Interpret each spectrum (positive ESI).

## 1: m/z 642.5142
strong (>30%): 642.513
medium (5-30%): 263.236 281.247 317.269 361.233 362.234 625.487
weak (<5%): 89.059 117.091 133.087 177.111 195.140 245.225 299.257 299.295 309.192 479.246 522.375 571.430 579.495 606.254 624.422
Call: Ion formula probably C33H72NO10+. The call may need more than this one scan. It comes off at 2.9 min.
Peak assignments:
  89.059 C4H9O2+
  117.091 C6H13O2+
  133.087 C6H13O3+
  177.111 C8H17O4+
  245.225 C18H29+
  263.236 C18H31O+
  281.247 C18H33O2+
  299.257 C18H35O3+
  299.295 C19H39O2+
  309.192 C14H29O7+
  317.269 C18H37O4+
  625.487 C33H69O10+
  642.513 precursor
Chance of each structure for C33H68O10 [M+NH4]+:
  CCCCCCCCCCCCCCCOCCOCCOCCOCCOCCOCCOCCOCCOCCO (0.21)
  none of these (0.79)

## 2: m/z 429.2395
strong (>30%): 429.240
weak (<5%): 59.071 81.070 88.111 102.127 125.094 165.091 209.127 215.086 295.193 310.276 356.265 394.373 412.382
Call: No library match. No confident formula. Small ions: 102.127 C6H16N+, 81.070 C6H9+. It comes off at 3.9 min.

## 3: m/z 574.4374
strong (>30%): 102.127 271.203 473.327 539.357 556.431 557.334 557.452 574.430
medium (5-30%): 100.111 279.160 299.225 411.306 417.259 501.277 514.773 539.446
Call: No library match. No confident formula. Small ions: 102.127 C6H16N+, 100.111 C6H14N+. It comes off at 4.7 min.

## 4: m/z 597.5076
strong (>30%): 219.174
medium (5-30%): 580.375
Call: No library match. Candidate ion formulas, none certain: C36H69O6+ (80% of fragment height). The first would be C36H68O6 as [M+H]+. It comes off at 3.2 min.

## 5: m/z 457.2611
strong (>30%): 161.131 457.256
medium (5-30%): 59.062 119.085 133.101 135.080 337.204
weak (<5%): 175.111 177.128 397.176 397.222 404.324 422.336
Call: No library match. No confident formula. Small ions: 133.101 C10H13+, 119.085 C9H11+. It comes off at 1.0 min.

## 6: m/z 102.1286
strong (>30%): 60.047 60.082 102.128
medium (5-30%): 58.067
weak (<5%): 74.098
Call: Ion formula probably C6H16N+. It comes off at 2.0 min.

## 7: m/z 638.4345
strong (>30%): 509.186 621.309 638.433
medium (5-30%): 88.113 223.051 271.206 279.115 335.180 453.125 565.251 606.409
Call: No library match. No confident formula. Losses from the precursor: CH4O to 606.409. Small ions: 88.113 C5H14N+. It comes off at 5.7 min.

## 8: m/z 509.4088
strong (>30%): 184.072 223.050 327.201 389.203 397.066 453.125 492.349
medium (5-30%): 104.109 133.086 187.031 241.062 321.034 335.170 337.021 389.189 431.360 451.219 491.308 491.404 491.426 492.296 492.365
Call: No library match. No confident formula. Losses from the precursor: C6H6 to 431.360. It comes off at 2.0 min.

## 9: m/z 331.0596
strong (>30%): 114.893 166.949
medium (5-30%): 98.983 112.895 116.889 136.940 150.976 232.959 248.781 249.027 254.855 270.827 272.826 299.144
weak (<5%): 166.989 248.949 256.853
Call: Reads as inorganic or metal-containing ion. It comes off at 0.4 min.

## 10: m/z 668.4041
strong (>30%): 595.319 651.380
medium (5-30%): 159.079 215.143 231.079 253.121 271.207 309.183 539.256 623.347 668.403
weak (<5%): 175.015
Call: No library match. Candidate ion formulas, none certain: C41H54N3O5+ (96% of fragment height). It comes off at 5.4 min.

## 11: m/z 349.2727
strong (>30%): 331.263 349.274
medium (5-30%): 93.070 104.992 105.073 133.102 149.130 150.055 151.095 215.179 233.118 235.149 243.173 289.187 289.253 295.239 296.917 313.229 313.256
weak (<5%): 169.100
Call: C22H37O3+; most likely C22H36O3 as [M+H]+. No structure assigned. It comes off at 0.8 min.
Peak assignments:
  93.070 C7H9+
  133.102 C10H13+
  169.100 C13H13+
  215.179 C16H23+
  289.253 C20H33O+
  331.263 C22H35O2+
  349.274 precursor
Chance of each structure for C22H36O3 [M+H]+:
  CC(C)(O)C1CCC2C3CCC4CC(O)CCC4(C)C3C(=O)CC21C (0.15)
  CC(=O)C1CCC2C3CC(C)C4(O)CC(O)CCC4(C)C3CCC12C (0.05)
  none of these (0.80)

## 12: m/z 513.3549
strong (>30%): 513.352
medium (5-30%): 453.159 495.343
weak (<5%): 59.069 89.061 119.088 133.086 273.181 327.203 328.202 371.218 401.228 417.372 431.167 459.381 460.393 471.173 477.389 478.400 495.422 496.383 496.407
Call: Ion formula probably C30H50NaO5+. It comes off at 1.5 min.

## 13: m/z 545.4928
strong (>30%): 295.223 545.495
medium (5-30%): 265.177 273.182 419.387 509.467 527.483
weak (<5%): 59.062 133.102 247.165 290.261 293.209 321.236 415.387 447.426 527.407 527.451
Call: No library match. Candidate ion formulas, none certain: C34H66NaO3+ (80% of fragment height). Losses from the precursor: H2O to 527.483. Small ions: 133.102 C10H13+. It comes off at 3.5 min.

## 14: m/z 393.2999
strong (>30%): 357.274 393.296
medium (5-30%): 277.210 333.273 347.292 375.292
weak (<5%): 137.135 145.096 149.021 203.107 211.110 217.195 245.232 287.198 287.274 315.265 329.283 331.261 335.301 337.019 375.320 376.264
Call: C24H41O4+; most likely C24H40O4 as [M+H]+. No structure assigned. It comes off at 1.1 min.

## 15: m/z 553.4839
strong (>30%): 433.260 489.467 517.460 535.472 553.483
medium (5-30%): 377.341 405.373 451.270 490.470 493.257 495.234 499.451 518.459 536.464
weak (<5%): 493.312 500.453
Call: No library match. Candidate ion formulas, none certain: C34H65O5+ (52% of fragment height). The first would be C34H64O5 as [M+H]+. Under C34H65O5+: main product ions: 535.472 C34H63O4+, 517.460 C34H61O3+, 499.451 C34H59O2+, 489.467 C33H61O2+, 405.373 C27H49O2+, 377.341 C25H45O2+. Losses from the precursor: H2O to 535.472, 2 H2O to 517.460, 3 H2O to 499.451, CH2O2 + H2O to 489.467. It comes off at 4.2 min.

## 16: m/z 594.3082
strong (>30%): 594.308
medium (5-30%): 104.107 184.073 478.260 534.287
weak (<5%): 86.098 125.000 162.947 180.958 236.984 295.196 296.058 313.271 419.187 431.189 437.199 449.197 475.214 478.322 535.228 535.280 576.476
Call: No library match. No confident formula. Losses from the precursor: C2H4O2 to 534.287. Small ions: 104.107 C5H14NO+. Commonly read as 104.107 (choline), though other structures fit. It comes off at 1.7 min.

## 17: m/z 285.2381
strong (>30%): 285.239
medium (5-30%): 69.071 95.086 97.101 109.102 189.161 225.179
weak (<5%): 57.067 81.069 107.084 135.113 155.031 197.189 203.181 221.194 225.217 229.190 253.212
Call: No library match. No confident formula. Losses from the precursor: CH4O to 253.212, C2H4O2 to 225.217. Small ions: 95.086 C7H11+, 81.069 C6H9+, 69.071 C5H9+. It comes off at 2.2 min.

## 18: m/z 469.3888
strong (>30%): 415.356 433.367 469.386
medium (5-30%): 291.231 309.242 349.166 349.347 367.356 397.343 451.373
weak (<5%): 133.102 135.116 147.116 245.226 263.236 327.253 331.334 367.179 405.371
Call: C28H53O5+; most likely C28H52O5 as [M+H]+. No structure assigned. It comes off at 1.5 min.
Peak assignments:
  133.102 C10H13+
  135.116 C10H15+
  147.116 C11H15+
  245.226 C18H29+
  263.236 C18H31O+
  309.242 C19H33O3+
  327.253 C19H35O4+
  331.334 C24H43+
  349.347 C24H45O+
  367.356 C24H47O2+
  397.343 C28H45O+
  405.371 C27H49O2+
  415.356 C28H47O2+
  433.367 C28H49O3+
  469.386 precursor

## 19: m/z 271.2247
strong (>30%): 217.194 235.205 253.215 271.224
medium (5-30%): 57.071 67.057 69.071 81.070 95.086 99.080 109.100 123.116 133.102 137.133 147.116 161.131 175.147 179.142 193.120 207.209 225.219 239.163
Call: Ion formula probably C16H31O3+. A better scan would help confirm this. It comes off at 0.8 min.
Peak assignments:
  81.070 C6H9+
  95.086 C7H11+
  99.080 C6H11O+
  109.100 C8H13+
  123.116 C9H15+
  133.102 C10H13+
  137.133 C10H17+
  147.116 C11H15+
  175.147 C13H19+
  207.209 C15H27+
  217.194 C16H25+
  225.219 C15H29O+
  235.205 C16H27O+
  253.215 C16H29O2+
  271.224 precursor

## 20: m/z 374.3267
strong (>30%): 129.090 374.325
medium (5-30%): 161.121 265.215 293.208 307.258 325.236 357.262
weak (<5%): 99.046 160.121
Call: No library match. Candidate ion formulas, none certain: C21H44NO4+ (41% of fragment height). It comes off at 1.6 min.

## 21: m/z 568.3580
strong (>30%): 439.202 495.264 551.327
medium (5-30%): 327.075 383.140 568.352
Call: C34H51NO4P+; most likely C34H47O4P as [M+NH4]+. No structure assigned. It comes off at 5.7 min.
Peak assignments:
  327.075 C18H16O4P+
  383.140 C22H24O4P+
  439.202 C26H32O4P+
  495.264 C30H40O4P+
  551.327 C34H48O4P+
  568.352 precursor
Chance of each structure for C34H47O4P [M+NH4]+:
  bis(2,4-ditert-butylphenyl) phenyl phosphate, CC(C)(C)c1ccc(OP(=O)(Oc2ccccc2)Oc2ccc(C(C)(C)C)cc2C(C)(C)C)c(C(C)(C)C)c1 (0.22)
  CC(C)(C)c1ccc(OP(=O)(Oc2ccc(C(C)(C)C)cc2)Oc2ccc(C(C)(C)C)cc2C(C)(C)C)cc1 (in silico) (0.12)
  none of these (0.66)

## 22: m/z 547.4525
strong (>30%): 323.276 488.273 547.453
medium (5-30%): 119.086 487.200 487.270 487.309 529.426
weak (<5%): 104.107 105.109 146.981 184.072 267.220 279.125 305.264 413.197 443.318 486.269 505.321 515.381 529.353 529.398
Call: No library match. No confident formula. Small ions: 119.086 C9H11+, 104.107 C5H14NO+. It comes off at 1.8 min.

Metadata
Sample origin: Homo sapiens
Preparation in this study: Serum lipid extraction.
Clinical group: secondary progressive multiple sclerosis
Method: LC-QTOF positive mode
Material: serum
Dataset: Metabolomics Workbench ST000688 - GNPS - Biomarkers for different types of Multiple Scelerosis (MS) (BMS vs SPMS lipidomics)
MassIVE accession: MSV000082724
